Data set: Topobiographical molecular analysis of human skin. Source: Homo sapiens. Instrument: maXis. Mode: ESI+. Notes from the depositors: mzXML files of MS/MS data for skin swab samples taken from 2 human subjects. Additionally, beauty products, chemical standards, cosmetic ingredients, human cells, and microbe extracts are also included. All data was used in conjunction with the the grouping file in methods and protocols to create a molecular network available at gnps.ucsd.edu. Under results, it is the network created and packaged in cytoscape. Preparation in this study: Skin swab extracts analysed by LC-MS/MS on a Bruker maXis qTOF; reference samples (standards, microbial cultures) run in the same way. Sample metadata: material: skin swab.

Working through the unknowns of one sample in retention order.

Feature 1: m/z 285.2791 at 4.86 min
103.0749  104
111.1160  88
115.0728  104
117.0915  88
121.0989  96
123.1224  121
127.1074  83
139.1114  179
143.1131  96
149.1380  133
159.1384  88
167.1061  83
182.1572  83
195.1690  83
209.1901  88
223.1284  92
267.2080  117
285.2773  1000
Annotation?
Tentative composition C18H37O2+.

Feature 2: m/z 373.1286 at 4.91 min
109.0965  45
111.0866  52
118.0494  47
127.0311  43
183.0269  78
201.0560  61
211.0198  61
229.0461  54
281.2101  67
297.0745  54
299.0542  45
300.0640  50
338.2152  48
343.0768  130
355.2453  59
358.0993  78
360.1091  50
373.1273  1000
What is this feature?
[M+H]+ of C20H20O7; a weak lead is Tangeritin, COc1ccc(-c2cc(=O)c3c(OC)c(OC)c(OC)c(OC)c3o2)cc1 or something close to it.

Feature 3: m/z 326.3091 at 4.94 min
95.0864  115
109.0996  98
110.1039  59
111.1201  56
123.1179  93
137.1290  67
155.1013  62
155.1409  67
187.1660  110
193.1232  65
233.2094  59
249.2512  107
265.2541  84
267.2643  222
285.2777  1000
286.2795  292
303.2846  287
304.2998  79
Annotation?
Tentative composition C20H40NO2+.
Peak formulas, by exact mass: 285.2777 = C18H37O2+ (loss of C2H3N) | 267.2643 = C18H35O+ (loss of C2H5NO) | 265.2541 = C18H33O+ (loss of C2H7NO) | 187.1660 = C11H23O2+ | 155.1409 = C10H19O+ | 123.1179 = C9H15+ | 109.0996 = C8H13+ | 95.0864 = C7H11+

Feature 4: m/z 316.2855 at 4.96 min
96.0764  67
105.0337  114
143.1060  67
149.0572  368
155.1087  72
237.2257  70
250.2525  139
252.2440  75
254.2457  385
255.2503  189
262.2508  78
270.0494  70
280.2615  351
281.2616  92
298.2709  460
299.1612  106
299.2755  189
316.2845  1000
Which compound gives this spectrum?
Tentative composition C18H38NO3+.

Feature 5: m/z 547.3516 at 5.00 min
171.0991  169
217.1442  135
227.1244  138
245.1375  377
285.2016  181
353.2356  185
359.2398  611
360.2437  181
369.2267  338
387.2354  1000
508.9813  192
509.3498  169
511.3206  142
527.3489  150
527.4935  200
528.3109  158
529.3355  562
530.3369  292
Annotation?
Tentative composition C28H51O10+. This scan alone may not settle the call.
Peak formulas, by exact mass: 529.3355 = C28H49O9+ (loss of H2O) | 511.3206 = C28H47O8+ (loss of 2 H2O) | 387.2354 = C20H35O7+ | 369.2267 = C20H33O6+ | 359.2398 = C19H35O6+ | 285.2016 = C16H29O4+ | 245.1375 = C12H21O5+ | 227.1244 = C12H19O4+ | 217.1442 = C11H21O4+ | 171.0991 = C9H15O3+

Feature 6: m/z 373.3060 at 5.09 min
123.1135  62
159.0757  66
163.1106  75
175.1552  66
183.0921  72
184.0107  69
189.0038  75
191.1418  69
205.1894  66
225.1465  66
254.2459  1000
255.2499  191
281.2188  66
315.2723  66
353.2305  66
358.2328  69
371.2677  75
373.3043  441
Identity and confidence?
Tentative composition C20H41N2O4+.
Structure candidates for C20H40N2O4 [M+H]+, most likely first: CCCCCCCCCCCCCC(=O)NCCN(CCO)CC(=O)O: 38% | not listed: 62%
Peak formulas, by exact mass: 373.3043 = C20H41N2O4+ (precursor) | 254.2459 = C16H32NO+ | 205.1894 = C10H25N2O2+ | 191.1418 = C13H19O+ | 163.1106 = C11H15O+ | 159.0757 = C6H11N2O3+

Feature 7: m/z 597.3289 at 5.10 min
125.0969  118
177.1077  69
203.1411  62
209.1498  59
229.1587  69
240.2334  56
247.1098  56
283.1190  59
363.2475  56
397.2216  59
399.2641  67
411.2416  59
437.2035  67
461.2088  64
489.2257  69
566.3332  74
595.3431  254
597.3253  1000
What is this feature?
Tentative composition C29H50NaO11+. This ion alone may not settle the call.

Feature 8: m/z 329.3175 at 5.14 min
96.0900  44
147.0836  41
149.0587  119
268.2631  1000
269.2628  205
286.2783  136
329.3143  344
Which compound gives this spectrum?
Tentative composition C19H41N2O2+. This scan alone may not settle the call.
Structure candidates for C19H40N2O2 [M+H]+, most likely first: N,N-dimethyl-3-(tetradecanoylamino)propan-1-amine oxide, CCCCCCCCCCCCCC(=O)NCCC[N+](C)(C)[O-]: 25% | not listed: 75%
Peak formulas, by exact mass: 329.3143 = C19H41N2O2+ (precursor) | 268.2631 = C17H34NO+ (loss of C2H7NO)

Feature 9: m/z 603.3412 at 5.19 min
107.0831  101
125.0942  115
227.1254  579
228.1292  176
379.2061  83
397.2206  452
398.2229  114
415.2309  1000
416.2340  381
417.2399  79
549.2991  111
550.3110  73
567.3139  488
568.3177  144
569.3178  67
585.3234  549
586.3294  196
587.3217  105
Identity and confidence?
Tentative composition C30H51O12+.
Peak formulas, by exact mass: 585.3234 = C30H49O11+ (loss of H2O) | 567.3139 = C30H47O10+ (loss of 2 H2O) | 549.2991 = C30H45O9+ (loss of 3 H2O) | 415.2309 = C21H35O8+ | 397.2206 = C21H33O7+ | 379.2061 = C21H31O6+ | 227.1254 = C12H19O4+ | 125.0942 = C8H13O+ | 107.0831 = C8H11+

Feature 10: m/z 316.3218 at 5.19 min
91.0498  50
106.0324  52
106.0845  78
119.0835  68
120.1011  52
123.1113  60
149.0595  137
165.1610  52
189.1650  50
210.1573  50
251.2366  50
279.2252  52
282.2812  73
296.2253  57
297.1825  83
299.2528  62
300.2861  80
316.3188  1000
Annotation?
Tentative composition C19H42NO2+.

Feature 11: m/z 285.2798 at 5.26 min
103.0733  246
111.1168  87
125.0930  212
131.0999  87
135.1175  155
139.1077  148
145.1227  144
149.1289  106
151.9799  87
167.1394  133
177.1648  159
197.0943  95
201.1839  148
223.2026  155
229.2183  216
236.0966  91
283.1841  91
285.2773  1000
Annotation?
Tentative composition C18H37O2+. This scan alone may not settle the call.

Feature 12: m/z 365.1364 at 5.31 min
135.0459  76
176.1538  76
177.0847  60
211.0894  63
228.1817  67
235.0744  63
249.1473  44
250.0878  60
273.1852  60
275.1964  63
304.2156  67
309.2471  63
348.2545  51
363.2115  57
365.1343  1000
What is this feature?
The ion is C20H22NaO5+. This ion alone may not settle the call.

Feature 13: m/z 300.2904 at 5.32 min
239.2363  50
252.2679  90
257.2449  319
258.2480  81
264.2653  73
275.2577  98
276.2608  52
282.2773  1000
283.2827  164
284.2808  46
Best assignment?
C18H38NO2+; most likely C18H37NO2 as [M+H]+. No structure assigned.
Peak formulas, by exact mass: 282.2773 = C18H36NO+ (loss of H2O) | 264.2653 = C18H34N+ (loss of 2 H2O) | 257.2449 = C16H33O2+ (loss of C2H5N) | 252.2679 = C17H34N+ (loss of CH4O2) | 239.2363 = C16H31O+ (loss of C2H7NO)

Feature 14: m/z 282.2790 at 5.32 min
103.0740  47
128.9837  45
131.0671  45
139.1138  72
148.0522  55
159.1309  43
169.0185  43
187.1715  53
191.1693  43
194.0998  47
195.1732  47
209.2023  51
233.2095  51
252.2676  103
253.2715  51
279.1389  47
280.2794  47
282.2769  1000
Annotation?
Tentative composition C18H36NO+.

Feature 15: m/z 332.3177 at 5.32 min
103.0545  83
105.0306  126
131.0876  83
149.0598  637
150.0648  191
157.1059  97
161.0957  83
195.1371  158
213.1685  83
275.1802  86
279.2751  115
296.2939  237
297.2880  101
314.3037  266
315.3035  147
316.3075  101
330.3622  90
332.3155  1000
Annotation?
Tentative composition C19H42NO3+. This scan alone may not settle the call.

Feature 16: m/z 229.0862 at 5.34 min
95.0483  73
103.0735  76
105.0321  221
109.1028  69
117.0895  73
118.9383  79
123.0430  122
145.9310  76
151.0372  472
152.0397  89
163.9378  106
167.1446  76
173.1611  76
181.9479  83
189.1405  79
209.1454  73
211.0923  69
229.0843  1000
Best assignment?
C14H13O3+; most likely C14H12O3 as [M+H]+. No structure assigned.

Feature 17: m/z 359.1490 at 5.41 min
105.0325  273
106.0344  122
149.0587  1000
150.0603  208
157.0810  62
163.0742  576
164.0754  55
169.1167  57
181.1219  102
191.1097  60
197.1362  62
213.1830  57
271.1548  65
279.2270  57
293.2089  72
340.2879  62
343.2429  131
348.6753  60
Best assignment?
[M+H]+ of C20H22O6; a weak lead is Triethylene glycol dibenzoate, O=C(OCCOCCOCCOC(=O)c1ccccc1)c1ccccc1 or something close to it.
Structure candidates for C20H22O6 [M+H]+, most likely first: Triethylene glycol dibenzoate, O=C(OCCOCCOCCOC(=O)c1ccccc1)c1ccccc1: 43% | not listed: 57%
Peak formulas, by exact mass: 181.1219 = C11H17O2+ | 163.0742 = C10H11O2+ | 149.0587 = C9H9O2+ | 105.0325 = C7H5O+

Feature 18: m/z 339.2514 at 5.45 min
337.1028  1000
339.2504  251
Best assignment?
Tentative composition C18H36NaO4+. This scan alone may not settle the call. Some main peaks are unassigned, so the spectrum may be mixed.

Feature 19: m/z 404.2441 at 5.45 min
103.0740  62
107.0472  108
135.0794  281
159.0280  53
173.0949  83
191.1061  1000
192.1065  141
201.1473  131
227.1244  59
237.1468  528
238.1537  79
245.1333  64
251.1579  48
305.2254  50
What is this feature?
Tentative composition C23H34NO5+. This scan alone may not settle the call.
Peak formulas, by exact mass: 237.1468 = C14H21O3+ | 227.1244 = C12H19O4+ | 201.1473 = C11H21O3+ | 191.1061 = C12H15O2+ | 173.0949 = C12H13O+ | 159.0280 = C6H7O5+ | 135.0794 = C9H11O+ | 107.0472 = C7H7O+ | 103.0740 = C5H11O2+

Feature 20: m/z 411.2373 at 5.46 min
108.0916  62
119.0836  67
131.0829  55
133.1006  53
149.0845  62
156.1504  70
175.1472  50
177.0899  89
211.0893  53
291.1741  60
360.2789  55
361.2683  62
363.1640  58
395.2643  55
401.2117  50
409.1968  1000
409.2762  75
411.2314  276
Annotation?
Tentative composition C20H36NaO7+. This ion alone may not settle the call. Some main peaks are unassigned, so the spectrum may be mixed.

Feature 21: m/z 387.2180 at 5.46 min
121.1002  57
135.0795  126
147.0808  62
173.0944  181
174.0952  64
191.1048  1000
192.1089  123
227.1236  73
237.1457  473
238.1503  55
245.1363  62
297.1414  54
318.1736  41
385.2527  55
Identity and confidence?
[M+H]+ of C23H30O5; best candidate, uncertain: CCOCC(O)COc1ccc(C(C)(C)c2ccc(OCC3CO3)cc2)cc1. Likely class: Benzene and substituted derivatives.
Structure candidates for C23H30O5 [M+H]+, most likely first: CCOCC(O)COc1ccc(C(C)(C)c2ccc(OCC3CO3)cc2)cc1: 68% | not listed: 32%
Peak formulas, by exact mass: 245.1363 = C12H21O5+ | 237.1457 = C14H21O3+ | 191.1048 = C12H15O2+ | 173.0944 = C12H13O+ | 147.0808 = C10H11O+ | 135.0795 = C9H11O+ | 121.1002 = C9H13+

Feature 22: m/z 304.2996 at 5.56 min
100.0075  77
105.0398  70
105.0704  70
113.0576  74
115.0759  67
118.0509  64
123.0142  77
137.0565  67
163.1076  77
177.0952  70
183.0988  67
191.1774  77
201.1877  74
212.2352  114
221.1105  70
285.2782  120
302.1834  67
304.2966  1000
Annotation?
Tentative composition C21H38N+. This scan alone may not settle the call.

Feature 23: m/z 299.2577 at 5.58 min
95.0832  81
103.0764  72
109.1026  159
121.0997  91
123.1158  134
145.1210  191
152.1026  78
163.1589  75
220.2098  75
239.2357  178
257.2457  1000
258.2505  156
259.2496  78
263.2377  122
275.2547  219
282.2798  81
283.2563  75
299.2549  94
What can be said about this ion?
Tentative composition C18H35O3+.
Structure candidates for C18H34O3 [M+H]+, most likely first: FA 18:1+1O, CCCCCCCCC1OC1CCCCCCCC(=O)O: 25% | 10-Oxooctadecanoic acid, CCCCCCCCC(=O)CCCCCCCCC(=O)O: 6% | not listed: 69%
Peak formulas, by exact mass: 299.2549 = C18H35O3+ (precursor) | 263.2377 = C18H31O+ (loss of 2 H2O) | 257.2457 = C16H33O2+ (loss of C2H2O) | 239.2357 = C16H31O+ (loss of C2H4O2) | 145.1210 = C8H17O2+ | 123.1158 = C9H15+ | 121.0997 = C9H13+ | 103.0764 = C5H11O2+ | 95.0832 = C7H11+

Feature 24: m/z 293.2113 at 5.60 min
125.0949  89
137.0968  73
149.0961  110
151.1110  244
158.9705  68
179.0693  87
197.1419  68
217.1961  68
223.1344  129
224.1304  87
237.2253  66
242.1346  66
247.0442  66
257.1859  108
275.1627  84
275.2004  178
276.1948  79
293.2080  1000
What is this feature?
Tentative composition C18H29O3+.

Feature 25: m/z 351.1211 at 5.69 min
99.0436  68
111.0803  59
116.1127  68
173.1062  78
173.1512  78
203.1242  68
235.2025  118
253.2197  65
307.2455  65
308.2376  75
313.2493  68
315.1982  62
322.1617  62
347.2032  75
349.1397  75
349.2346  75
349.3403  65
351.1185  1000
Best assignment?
The ion is C19H20NaO5+. This ion alone may not settle the call.
